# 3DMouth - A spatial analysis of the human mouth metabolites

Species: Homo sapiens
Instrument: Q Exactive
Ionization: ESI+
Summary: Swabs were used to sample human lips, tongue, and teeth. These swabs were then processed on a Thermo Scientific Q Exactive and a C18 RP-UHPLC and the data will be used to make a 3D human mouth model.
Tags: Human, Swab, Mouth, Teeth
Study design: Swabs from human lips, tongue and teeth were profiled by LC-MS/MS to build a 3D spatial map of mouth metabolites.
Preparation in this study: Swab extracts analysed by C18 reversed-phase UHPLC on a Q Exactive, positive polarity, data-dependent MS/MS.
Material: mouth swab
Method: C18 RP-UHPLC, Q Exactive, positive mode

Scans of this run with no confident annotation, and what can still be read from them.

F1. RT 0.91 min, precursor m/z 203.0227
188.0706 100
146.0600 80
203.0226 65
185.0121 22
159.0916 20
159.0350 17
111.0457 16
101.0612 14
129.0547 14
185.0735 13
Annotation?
Precursor loses H2O to 185.0121. No confident formula. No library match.

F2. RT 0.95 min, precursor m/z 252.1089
192.0766 100 C9H10N3O2+
235.0826 56 C10H11N4O3+
103.0395 55 C4H7O3+
89.0602 47 C4H9O2+
191.0813 42
103.0758 35 C5H11O2+
209.1035 29 C9H13N4O2+
175.0502 27 C9H7N2O2+
133.0860 25
208.1110 23
Which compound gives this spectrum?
Ion C10H14N5O3+, likely [M+H]+ of C10H13N5O3; structure open. Estimated probability 0.86.

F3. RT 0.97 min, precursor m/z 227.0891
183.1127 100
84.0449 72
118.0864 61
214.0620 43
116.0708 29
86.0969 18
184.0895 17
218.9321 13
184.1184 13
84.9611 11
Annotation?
Likely inorganic or metal-containing ion. This scan alone may not settle the call. Estimated probability 0.77.

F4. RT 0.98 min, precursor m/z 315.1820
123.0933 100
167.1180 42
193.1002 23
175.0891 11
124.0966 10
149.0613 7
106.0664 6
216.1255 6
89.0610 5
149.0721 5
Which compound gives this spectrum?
Low-mass fragments fit 106.0664 C7H8N+, 89.0610 C4H9O2+. No confident formula. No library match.

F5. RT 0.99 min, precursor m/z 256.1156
256.1154 100 C10H19NNaO5+ precursor
89.0602 60 C4H9O2+
239.1486 36
133.0859 34
140.0683 9 C5H11NNaO2+
234.9560 7
151.0883 6
177.1148 6
151.0984 4
240.1561 4
Identity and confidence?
Ion C10H19NNaO5+, likely [M+Na]+ of C10H19NO5; structure open. This scan alone may not settle the call. Estimated probability 0.85.

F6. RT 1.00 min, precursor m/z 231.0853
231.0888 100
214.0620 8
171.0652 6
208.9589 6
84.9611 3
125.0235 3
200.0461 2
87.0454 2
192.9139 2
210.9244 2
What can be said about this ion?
Precursor loses C2H4O2 to 171.0652. Low-mass fragments fit 87.0454 C4H7O2+. No confident formula. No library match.

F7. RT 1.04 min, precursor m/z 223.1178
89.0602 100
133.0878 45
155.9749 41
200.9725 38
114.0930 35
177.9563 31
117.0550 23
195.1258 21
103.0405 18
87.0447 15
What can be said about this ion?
[M+H]+ of C9H18O6; a weak lead is 2-[2-[2-(2-hydroxyethoxy)ethoxy]ethoxy]ethyl formate, O=COCCOCCOCCOCCO or something close to it. Some main peaks are unassigned, so the spectrum may be mixed.

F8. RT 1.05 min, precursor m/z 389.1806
155.0702 100
149.0233 77 C8H5O3+
389.1802 42 C18H29O9+ precursor
173.0809 37 C8H13O4+
217.1069 18 C10H17O5+
111.0444 15 C6H7O2+
156.0758 9
167.0341 8 C8H7O4+
83.0505 8 C5H7O+
140.0682 7
Annotation?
Tentatively 1,4,7,14,17-pentaoxacyclotricosane-8,13,18,23-tetrone, O=C1CCCCC(=O)OCCOC(=O)CCCCC(=O)OCCOCCO1 (C18H28O9, [M+H]+). Estimated probability 0.65.
Possible structures for C18H28O9 [M+H]+ (probability): 1,4,7,14,17-pentaoxacyclotricosane-8,13,18,23-tetrone, O=C1CCCCC(=O)OCCOC(=O)CCCCC(=O)OCCOCCO1, p=0.65; other, p=0.35

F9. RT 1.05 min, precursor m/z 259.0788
259.0786 100 C9H16NaO7+ precursor
187.0575 11 C6H12NaO5+
155.0701 10
173.0814 2 C8H13O4+
111.0456 2 C6H7O2+
87.0454 2 C4H7O2+
132.1034 1
83.0506 1 C5H7O+
237.9117 1
114.0925 1
Identity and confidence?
Ion formula probably C9H16NaO7+. This ion alone may not settle the call. Estimated probability 0.79.

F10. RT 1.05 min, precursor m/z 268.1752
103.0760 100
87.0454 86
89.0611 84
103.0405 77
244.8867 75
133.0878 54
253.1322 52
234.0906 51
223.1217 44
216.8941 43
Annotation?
Composition C11H26NO6+; not identified further. Some main peaks are unassigned, so the spectrum may be mixed.

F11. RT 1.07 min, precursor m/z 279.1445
88.0762 100 C4H10NO+
192.0764 21 C9H10N3O2+
219.0761 15 C11H11N2O3+
193.1001 10
173.0812 10
279.1453 10 C13H19N4O3+ precursor
149.0233 9 C8H5O3+
200.9191 9
128.0724 7
107.0717 6 C4H11O3+
Which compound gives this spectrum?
Ion C13H19N4O3+, likely [M+H]+ of C13H18N4O3; structure open. Estimated probability 0.89.

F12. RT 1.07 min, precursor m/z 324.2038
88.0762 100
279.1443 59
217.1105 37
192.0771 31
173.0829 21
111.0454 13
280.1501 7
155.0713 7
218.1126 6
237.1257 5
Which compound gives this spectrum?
Low-mass fragments fit 111.0454 C6H7O2+, 88.0762 C4H10NO+. No confident formula. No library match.

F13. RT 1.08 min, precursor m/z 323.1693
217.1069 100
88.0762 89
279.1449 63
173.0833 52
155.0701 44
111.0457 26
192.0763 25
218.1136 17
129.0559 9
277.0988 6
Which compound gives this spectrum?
Composition C14H27O8+; not identified further. This scan alone may not settle the call.

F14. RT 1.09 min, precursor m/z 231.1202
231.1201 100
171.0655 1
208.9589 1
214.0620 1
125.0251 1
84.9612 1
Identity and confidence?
Ion formula probably C9H20NaO5+.

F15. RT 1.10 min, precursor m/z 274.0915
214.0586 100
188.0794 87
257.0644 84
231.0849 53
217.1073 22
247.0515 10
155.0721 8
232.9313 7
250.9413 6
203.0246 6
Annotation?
Precursor loses NH3 to 257.0644, HNCO to 231.0849. No confident formula. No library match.

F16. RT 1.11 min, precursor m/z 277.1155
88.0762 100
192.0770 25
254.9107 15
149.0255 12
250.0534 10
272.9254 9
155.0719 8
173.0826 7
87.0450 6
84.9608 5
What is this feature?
Low-mass fragments fit 88.0762 C4H10NO+, 87.0450 C4H7O2+. No confident formula. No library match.

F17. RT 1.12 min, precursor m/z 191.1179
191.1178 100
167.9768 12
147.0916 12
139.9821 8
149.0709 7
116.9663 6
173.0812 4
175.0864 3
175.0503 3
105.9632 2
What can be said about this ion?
Ion formula probably C11H15N2O+. This scan alone may not settle the call.

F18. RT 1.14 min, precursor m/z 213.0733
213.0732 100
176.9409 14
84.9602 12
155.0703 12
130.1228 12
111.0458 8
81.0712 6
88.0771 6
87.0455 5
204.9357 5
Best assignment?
Ion formula probably C8H14NaO5+. This scan alone may not settle the call.

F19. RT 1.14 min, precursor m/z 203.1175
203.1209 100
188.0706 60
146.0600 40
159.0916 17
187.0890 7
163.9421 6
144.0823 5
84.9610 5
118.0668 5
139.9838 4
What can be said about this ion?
Low-mass fragments fit 159.0916 C10H11N2+, 144.0823 C10H10N+. No confident formula. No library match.

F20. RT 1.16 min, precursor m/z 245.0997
245.0995 100 C10H14N4NaO2+ precursor
114.0916 21 C6H12NO+
158.1175 5
115.0949 2
214.0586 1 C9H9N3NaO2+
155.0703 1
159.1211 1
What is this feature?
Ion formula probably C10H14N4NaO2+. This scan alone may not settle the call. Estimated probability 0.69.

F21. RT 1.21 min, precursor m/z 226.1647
103.0757 100 C5H11O2+
209.1383 54 C9H21O5+
89.0602 45 C4H9O2+
133.0877 29
203.9415 14
147.1014 11 C7H15O3+
210.1453 7
208.9469 6
163.9424 5
100.1134 5
Best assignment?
Likely COCCOCCOCCOCCO (C9H20O5, [M+NH4]+). Class: Organooxygen compounds. Estimated probability 0.81.
Possible structures for C9H20O5 [M+NH4]+ (probability): COCCOCCOCCOCCO, p=0.81; other, p=0.19

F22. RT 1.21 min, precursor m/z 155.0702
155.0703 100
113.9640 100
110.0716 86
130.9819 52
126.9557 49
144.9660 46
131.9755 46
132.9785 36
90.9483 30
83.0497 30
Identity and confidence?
Ion formula probably C8H11O3+. This scan alone may not settle the call. Some main peaks are unassigned, so the spectrum may be mixed.

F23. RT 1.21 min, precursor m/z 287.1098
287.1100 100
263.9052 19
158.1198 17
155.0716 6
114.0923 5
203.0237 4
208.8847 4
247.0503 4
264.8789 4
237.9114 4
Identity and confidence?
No confident formula. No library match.

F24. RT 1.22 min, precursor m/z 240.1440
89.0602 100 C4H9O2+
195.1226 100 C8H19O5+
133.0859 58
194.9436 44
217.9594 37
103.0757 36 C5H11O2+
205.1101 33
103.0394 32 C4H7O3+
117.0561 24 C5H9O3+
223.1176 20 C9H19O6+
Best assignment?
Tentatively 2-[2-[2-(2-hydroxyethoxy)ethoxy]ethoxy]ethyl formate, O=COCCOCCOCCOCCO (C9H18O6, [M+NH4]+). Estimated probability 0.52.
Possible structures for C9H18O6 [M+NH4]+ (probability): 2-[2-[2-(2-hydroxyethoxy)ethoxy]ethoxy]ethyl formate, O=COCCOCCOCCOCCO, p=0.52; other, p=0.48

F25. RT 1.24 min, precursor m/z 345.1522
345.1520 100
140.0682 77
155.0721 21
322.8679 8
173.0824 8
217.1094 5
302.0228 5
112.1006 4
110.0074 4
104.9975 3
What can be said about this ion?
Ion formula probably C14H26NaO8+. This ion alone may not settle the call.

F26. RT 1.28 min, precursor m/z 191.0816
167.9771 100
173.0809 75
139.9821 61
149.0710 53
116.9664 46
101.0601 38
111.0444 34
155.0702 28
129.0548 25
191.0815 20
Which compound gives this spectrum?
Ion formula probably C10H11N2O2+. This ion alone may not settle the call. Some main peaks are unassigned, so the spectrum may be mixed.

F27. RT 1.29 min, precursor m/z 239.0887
89.0602 100 C4H9O2+
239.0886 96 C10H16NaO5+ precursor
103.0757 60 C5H11O2+
194.9435 54
217.9595 46
133.0858 45
195.1225 42
117.0549 39 C5H9O3+
103.0394 33 C4H7O3+
87.0445 26 C4H7O2+
Which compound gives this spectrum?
Tentatively Lactone G (AA-DEG), O=C1CCCCC(=O)OCCOCCO1 (C10H16O5, [M+Na]+). This ion alone may not settle the call. Estimated probability 0.58.

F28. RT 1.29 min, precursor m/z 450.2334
155.0702 100
433.2065 85 C20H33O10+
434.2106 27
173.0809 24 C8H13O4+
217.1063 17 C10H17O5+
156.0734 13
111.0442 13 C6H7O2+
389.1806 9 C18H29O9+
390.1888 3
435.2153 3
Which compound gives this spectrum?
Likely 1,4,7,14,17,20-hexaoxacyclohexacosane-8,13,21,26-tetrone, O=C1CCCCC(=O)OCCOCCOC(=O)CCCCC(=O)OCCOCCO1 (C20H32O10, [M+NH4]+). Class: Carboxylic acids and derivatives. Estimated probability 0.74.
Possible structures for C20H32O10 [M+NH4]+ (probability): 1,4,7,14,17,20-hexaoxacyclohexacosane-8,13,21,26-tetrone, O=C1CCCCC(=O)OCCOCCOC(=O)CCCCC(=O)OCCOCCO1, p=0.74; other, p=0.26

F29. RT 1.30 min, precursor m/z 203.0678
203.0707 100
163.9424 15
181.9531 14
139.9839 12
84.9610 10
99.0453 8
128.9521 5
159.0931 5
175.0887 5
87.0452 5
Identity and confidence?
Low-mass fragments fit 99.0453 C5H7O2+, 87.0452 C4H7O2+. No confident formula. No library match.

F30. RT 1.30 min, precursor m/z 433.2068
155.0702 100
433.2066 32 C20H33O10+ precursor
173.0807 20 C8H13O4+
217.1069 16 C10H17O5+
111.0443 15 C6H7O2+
156.0735 9
389.1803 8 C18H29O9+
83.0497 6 C5H7O+
127.0754 4 C7H11O2+
129.0548 4 C6H9O3+
Best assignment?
Tentatively 1,4,7,14,17,20-hexaoxacyclohexacosane-8,13,21,26-tetrone, O=C1CCCCC(=O)OCCOCCOC(=O)CCCCC(=O)OCCOCCO1 (C20H32O10, [M+H]+). Class: Carboxylic acids and derivatives. Estimated probability 0.67.
Possible structures for C20H32O10 [M+H]+ (probability): 1,4,7,14,17,20-hexaoxacyclohexacosane-8,13,21,26-tetrone, O=C1CCCCC(=O)OCCOCCOC(=O)CCCCC(=O)OCCOCCO1, p=0.67; other, p=0.33
